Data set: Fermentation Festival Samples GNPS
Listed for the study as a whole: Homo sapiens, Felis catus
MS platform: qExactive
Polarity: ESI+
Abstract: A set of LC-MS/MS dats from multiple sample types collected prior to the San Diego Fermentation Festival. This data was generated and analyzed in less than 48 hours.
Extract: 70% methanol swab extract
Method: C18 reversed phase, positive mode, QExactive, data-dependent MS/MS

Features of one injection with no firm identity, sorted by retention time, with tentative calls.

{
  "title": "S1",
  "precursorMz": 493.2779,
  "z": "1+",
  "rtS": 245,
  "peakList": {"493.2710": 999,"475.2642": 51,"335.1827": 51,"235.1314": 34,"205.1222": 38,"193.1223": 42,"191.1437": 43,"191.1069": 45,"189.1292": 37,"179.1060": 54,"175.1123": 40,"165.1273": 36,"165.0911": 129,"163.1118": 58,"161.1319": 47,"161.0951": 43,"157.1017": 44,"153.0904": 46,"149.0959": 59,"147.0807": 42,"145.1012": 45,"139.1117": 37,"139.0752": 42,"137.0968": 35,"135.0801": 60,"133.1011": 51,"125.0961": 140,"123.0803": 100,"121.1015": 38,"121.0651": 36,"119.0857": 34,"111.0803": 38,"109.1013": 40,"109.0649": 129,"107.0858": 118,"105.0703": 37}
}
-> Low-mass fragments fit 165.1273 C11H17O+, 163.1118 C11H15O+, 161.1319 C12H17+, 157.1017 C12H13+, 149.0959 C10H13O+, 145.1012 C11H13+, 139.1117 C9H15O+, 133.1011 C10H13+, 125.0961 C8H13O+, 123.0803 C8H11O+, 121.1015 C9H13+, 121.0651 C8H9O+, 119.0857 C9H11+, 111.0803 C7H11O+, 109.1013 C8H13+, 109.0649 C7H9O+, 107.0858 C8H11+, 105.0703 C8H9+.

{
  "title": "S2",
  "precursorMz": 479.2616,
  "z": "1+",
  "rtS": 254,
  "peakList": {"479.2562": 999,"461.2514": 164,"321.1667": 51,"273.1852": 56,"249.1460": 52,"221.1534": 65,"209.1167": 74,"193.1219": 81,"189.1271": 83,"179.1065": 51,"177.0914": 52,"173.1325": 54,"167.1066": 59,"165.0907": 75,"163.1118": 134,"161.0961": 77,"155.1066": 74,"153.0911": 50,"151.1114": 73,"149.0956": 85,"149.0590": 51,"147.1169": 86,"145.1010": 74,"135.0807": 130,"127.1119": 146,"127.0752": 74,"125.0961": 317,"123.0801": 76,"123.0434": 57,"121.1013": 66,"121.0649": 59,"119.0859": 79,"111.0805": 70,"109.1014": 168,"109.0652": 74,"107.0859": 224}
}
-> Low-mass fragments fit 173.1325 C13H17+, 163.1118 C11H15O+, 155.1066 C9H15O2+, 147.1169 C11H15+, 145.1010 C11H13+, 135.0807 C9H11O+, 127.1119 C8H15O+, 127.0752 C7H11O2+, 125.0961 C8H13O+, 121.1013 C9H13+, 121.0649 C8H9O+, 119.0859 C9H11+, 111.0805 C7H11O+, 109.1014 C8H13+, 109.0652 C7H9O+, 107.0859 C8H11+.

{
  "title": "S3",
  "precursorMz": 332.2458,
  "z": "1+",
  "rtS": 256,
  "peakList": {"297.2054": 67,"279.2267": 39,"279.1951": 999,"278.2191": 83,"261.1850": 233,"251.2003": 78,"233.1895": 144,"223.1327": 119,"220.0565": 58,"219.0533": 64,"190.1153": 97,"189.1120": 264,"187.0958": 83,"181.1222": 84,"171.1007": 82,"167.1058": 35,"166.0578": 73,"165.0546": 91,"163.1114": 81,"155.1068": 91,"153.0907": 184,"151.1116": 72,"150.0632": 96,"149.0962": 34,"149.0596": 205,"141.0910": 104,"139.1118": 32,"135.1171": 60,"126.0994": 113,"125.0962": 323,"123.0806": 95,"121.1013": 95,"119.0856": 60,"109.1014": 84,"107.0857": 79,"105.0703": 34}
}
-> Low-mass fragments fit 125.0962 C8H13O+, 123.0806 C8H11O+, 121.1013 C9H13+, 119.0856 C9H11+, 109.1014 C8H13+, 107.0857 C8H11+.

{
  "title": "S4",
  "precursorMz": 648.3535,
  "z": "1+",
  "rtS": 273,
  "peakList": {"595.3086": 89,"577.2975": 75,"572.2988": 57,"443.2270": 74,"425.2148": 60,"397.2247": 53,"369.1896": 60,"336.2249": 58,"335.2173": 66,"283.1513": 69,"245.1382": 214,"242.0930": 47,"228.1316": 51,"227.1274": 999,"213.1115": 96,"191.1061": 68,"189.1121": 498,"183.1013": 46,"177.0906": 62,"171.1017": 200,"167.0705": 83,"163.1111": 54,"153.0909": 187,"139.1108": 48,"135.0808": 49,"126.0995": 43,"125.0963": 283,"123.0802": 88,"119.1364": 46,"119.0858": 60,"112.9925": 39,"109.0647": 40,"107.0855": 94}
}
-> Low-mass fragments fit 171.1017 C9H15O3+, 167.0705 C9H11O3+, 125.0963 C8H13O+, 123.0802 C8H11O+, 119.0858 C9H11+, 107.0855 C8H11+.

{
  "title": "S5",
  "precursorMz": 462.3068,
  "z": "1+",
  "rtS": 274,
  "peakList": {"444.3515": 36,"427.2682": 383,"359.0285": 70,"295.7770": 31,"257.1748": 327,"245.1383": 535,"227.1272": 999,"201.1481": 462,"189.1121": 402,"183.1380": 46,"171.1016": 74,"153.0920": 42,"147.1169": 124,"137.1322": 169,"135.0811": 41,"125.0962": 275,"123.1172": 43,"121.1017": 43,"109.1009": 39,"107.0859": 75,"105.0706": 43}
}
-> Low-mass fragments fit 171.1016 C9H15O3+, 147.1169 C11H15+, 137.1322 C10H17+, 125.0962 C8H13O+, 107.0859 C8H11+.

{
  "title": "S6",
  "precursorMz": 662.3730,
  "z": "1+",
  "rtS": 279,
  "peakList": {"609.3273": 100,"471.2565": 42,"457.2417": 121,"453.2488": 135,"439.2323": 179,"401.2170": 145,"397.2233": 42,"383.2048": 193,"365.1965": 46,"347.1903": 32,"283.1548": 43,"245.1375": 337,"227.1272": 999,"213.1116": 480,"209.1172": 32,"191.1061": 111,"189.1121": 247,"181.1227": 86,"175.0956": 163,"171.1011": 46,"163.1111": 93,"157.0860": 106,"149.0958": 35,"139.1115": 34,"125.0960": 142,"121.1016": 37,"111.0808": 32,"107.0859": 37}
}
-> Low-mass fragments fit 157.0860 C8H13O3+, 125.0960 C8H13O+.

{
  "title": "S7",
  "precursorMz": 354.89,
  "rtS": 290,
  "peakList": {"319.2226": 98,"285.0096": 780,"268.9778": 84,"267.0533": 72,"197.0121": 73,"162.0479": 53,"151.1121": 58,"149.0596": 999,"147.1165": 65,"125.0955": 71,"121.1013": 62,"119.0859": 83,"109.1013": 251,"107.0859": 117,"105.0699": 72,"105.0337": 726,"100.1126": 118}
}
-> Low-mass fragments fit 151.1121 C10H15O+, 147.1165 C11H15+, 121.1013 C9H13+, 119.0859 C9H11+, 109.1013 C8H13+, 107.0859 C8H11+, 105.0699 C8H9+, 100.1126 C6H14N+.

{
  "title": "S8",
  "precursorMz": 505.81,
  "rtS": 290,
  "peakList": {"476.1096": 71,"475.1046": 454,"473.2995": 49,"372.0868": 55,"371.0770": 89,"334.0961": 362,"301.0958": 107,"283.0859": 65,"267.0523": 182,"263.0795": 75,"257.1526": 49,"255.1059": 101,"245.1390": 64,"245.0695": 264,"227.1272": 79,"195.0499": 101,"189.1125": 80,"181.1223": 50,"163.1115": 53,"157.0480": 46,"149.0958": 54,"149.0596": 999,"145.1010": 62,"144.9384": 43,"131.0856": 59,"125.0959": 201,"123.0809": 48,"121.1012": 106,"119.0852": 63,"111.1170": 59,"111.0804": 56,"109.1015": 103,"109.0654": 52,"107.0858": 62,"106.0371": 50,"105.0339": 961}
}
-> Low-mass fragments fit 163.1115 C11H15O+, 145.1010 C11H13+, 131.0856 C10H11+, 125.0959 C8H13O+, 121.1012 C9H13+, 119.0852 C9H11+, 111.1170 C8H15+, 111.0804 C7H11O+, 109.1015 C8H13+, 109.0654 C7H9O+, 107.0858 C8H11+.

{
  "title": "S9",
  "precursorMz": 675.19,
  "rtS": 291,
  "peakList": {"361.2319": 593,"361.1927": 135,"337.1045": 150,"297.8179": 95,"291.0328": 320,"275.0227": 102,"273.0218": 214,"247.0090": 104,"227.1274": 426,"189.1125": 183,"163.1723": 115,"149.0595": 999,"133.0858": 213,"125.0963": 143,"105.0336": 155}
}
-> Low-mass fragments fit 133.0858 C6H13O3+, 125.0963 C8H13O+. Possible markers: 133.0858 (polyethylene glycol unit).

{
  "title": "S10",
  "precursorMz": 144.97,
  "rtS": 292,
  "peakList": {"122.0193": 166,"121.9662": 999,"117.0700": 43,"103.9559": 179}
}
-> Reads as inorganic or metal-containing ion. Estimated probability 0.65.

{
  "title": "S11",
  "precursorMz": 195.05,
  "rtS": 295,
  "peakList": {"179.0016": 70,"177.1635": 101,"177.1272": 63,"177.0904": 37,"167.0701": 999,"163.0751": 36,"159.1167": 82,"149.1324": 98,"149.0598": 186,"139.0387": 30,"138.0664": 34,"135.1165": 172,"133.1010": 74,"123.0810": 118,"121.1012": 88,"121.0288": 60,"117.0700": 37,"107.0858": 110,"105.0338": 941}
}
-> Unassigned.

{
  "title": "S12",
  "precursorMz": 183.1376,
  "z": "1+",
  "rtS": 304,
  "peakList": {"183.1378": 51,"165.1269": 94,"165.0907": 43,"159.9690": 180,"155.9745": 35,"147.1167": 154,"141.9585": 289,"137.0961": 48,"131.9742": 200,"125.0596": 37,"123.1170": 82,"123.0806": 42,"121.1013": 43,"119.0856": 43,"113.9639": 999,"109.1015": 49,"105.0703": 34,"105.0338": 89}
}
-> Low-mass fragments fit 123.1170 C9H15+.

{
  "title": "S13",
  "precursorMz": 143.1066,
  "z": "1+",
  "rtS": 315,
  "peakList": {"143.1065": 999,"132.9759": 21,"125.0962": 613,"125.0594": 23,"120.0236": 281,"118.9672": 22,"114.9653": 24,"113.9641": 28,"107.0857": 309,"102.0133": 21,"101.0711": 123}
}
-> Low-mass fragments fit 125.0962 C8H13O+, 101.0711 C4H9N2O+.

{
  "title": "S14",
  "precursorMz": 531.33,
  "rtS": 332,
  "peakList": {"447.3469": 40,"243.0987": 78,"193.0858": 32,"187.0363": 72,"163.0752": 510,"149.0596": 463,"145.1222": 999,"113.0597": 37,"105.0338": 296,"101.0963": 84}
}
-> Low-mass fragments fit 145.1222 C8H17O2+, 101.0963 C6H13O+.

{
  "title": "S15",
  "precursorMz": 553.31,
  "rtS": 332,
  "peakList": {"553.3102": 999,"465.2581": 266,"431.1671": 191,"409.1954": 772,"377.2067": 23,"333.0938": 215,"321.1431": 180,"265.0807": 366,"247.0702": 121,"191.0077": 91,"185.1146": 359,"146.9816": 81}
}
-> No confident match or formula.

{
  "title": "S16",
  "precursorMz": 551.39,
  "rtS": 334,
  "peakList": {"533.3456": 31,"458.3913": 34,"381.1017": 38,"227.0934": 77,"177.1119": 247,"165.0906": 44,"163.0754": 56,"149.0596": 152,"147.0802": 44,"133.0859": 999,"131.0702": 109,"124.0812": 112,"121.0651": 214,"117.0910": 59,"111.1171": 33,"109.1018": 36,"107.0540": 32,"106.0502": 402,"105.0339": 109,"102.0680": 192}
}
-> Low-mass fragments fit 133.0859 C6H13O3+, 131.0702 C6H11O3+, 121.0651 C8H9O+, 117.0910 C6H13O2+, 106.0502 C3H8NO3+. Possible markers: 133.0859 (polyethylene glycol unit).
